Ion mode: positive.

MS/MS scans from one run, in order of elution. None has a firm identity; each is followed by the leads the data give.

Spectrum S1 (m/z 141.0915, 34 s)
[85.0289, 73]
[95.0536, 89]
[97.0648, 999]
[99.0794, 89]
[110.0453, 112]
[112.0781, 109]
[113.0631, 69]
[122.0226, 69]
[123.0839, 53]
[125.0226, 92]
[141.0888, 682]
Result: Ranked ion formulas (unconfirmed): C8H13O2+ (35% of fragment height). If C8H13O2+: fragments: 99.0794 C6H11O+, 97.0648 C6H9O+, 85.0289 C4H5O2+.

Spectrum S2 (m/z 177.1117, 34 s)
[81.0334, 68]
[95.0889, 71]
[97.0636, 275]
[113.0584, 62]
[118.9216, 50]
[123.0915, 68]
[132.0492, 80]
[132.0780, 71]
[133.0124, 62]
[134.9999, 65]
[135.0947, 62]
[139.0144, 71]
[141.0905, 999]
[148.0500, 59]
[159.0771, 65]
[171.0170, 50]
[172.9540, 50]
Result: Tentative composition C8H17O4+.
Fragment ions: 81.0334 C5H5O+ (C3H12O3 lost); 97.0636 C6H9O+ (C2H8O3 lost); 141.0905 C8H13O2+ (2 H2O lost)
Chance of each structure for C8H16O4 [M+H]+: 0.11 2,3,5,6-tetramethyl-1,4-dioxane-2,5-diol, CC1OC(C)(O)C(C)OC1(C)O; 0.03 2-(hydroxymethyl)-2,4,5-trimethyloxolane-3,4-diol, CC1OC(C)(CO)C(O)C1(C)O; 0.03 3-[4-(2-hydroxyethyl)-1,3-dioxolan-2-yl]propan-1-ol, OCCCC1OCC(CCO)O1; 0.83 not listed

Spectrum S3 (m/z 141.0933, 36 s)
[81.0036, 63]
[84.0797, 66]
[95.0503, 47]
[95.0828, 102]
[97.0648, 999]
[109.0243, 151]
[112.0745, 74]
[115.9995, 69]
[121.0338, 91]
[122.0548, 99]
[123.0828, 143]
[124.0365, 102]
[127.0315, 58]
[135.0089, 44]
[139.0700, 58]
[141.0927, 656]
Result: Neutral losses: H2O to 123.0828.

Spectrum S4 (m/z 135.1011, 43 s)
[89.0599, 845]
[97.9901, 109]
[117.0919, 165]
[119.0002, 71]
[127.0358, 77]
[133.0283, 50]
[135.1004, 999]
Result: Likely formula C6H14O3 ([M+H]+, ion C6H15O3+). This scan alone may not settle the call.
Fragment ions: 89.0599 C4H9O2+ (C2H6O lost); 135.1004 precursor
Chance of each structure for C6H14O3 [M+H]+: 0.31 2-(2-Ethoxyethoxy)ethanol, CCOCCOCCO; 0.69 not listed

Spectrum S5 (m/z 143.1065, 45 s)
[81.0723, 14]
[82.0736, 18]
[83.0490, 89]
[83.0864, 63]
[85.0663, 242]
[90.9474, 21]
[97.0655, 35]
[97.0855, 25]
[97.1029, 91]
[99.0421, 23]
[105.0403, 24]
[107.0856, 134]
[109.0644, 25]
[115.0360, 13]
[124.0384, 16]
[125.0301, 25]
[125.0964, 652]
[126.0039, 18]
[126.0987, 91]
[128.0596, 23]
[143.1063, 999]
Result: Likely formula C8H14O2 ([M+H]+, ion C8H15O2+). This scan alone may not settle the call.
Fragment ions: 83.0490 C5H7O+ (C3H8O lost); 97.0655 C6H9O+ (C2H6O lost); 107.0856 C8H11+ (2 H2O lost); 125.0964 C8H13O+ (H2O lost); 143.1063 precursor

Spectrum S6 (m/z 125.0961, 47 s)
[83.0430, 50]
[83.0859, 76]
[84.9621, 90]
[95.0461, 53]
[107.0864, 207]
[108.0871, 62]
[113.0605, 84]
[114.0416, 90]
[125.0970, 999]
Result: Tentative composition C8H13O+.

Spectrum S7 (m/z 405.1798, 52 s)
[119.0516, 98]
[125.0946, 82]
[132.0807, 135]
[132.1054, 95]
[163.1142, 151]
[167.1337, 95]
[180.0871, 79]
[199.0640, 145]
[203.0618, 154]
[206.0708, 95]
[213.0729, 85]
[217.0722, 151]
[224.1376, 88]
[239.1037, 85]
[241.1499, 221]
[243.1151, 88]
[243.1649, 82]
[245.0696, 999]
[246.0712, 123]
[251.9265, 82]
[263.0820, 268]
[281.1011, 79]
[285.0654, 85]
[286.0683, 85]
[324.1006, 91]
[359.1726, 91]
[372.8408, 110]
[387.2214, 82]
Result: Tentative composition C24H25N2O4+. This scan alone may not settle the call.
Fragment ions: 132.0807 C9H10N+; 217.0722 C12H11NO3+•; 245.0696 C16H9N2O+; 263.0820 C16H11N2O2+; 324.1006 C22H14NO2+ (C2H11NO2 lost)

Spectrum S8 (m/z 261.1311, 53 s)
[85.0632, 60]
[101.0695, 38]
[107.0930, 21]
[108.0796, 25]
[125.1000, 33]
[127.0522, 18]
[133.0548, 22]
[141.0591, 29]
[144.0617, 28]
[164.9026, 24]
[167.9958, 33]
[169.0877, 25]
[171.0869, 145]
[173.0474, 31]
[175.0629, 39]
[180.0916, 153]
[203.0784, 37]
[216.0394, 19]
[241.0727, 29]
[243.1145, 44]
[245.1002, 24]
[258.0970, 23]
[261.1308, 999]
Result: Ion formula C10H22NaO6+; adduct and structure open. Another ion of the same compound would help confirm this.

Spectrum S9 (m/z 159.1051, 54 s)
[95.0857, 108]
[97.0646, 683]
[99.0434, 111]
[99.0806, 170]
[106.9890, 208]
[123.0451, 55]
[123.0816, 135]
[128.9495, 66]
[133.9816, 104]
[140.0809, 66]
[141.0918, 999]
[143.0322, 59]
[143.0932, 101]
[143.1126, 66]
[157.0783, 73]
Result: No confident match or formula.

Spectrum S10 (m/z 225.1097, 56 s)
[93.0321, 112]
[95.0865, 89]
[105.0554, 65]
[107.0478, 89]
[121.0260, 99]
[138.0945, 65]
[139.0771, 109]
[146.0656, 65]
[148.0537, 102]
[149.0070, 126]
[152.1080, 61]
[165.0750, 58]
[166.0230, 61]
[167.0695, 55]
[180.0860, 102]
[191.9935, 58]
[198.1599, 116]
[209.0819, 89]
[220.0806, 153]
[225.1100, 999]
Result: Tentative composition C10H18NaO4+. This scan alone may not settle the call.

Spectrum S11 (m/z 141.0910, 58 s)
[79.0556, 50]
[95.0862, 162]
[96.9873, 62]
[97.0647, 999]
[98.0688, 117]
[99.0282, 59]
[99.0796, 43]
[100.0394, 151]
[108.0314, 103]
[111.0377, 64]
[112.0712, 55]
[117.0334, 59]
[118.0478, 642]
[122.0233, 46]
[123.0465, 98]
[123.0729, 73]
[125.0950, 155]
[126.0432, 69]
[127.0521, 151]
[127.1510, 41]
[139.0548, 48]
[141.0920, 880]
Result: Ion formula C8H13O2+; adduct and structure open.

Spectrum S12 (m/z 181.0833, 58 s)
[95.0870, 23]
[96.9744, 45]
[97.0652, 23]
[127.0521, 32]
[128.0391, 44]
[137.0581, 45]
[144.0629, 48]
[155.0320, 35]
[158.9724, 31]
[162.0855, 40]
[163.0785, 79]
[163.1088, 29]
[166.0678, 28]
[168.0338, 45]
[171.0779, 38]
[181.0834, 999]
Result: Tentative composition C8H14NaO3+. This scan alone may not settle the call.

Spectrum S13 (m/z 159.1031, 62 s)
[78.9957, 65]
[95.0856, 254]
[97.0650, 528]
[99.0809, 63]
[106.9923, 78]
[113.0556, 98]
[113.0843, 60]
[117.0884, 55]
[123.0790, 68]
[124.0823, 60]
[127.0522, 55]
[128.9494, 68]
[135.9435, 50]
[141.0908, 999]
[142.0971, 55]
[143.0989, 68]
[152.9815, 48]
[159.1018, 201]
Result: Low-mass fragments fit 141.0908 C8H13O2+, 99.0809 C6H11O+, 97.0650 C6H9O+, 95.0856 C7H11+.

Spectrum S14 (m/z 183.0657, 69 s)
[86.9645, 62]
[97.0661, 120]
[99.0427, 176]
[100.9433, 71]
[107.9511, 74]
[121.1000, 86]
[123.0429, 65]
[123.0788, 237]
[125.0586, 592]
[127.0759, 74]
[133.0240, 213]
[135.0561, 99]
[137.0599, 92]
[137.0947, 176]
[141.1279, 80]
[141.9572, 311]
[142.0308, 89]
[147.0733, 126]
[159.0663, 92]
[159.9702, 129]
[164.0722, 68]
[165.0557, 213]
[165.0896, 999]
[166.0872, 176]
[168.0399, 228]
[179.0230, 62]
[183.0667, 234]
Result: Tentative composition C9H11O4+. This scan alone may not settle the call.

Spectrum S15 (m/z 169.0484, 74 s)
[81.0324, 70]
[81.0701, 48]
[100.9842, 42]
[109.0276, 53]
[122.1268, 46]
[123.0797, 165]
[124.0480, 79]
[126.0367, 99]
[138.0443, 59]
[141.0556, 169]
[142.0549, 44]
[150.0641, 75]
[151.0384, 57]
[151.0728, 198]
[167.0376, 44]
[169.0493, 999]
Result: Neutral losses: H2O to 151.0384, C2H4O2 to 109.0276. Low-mass fragments fit 81.0701 C6H9+.
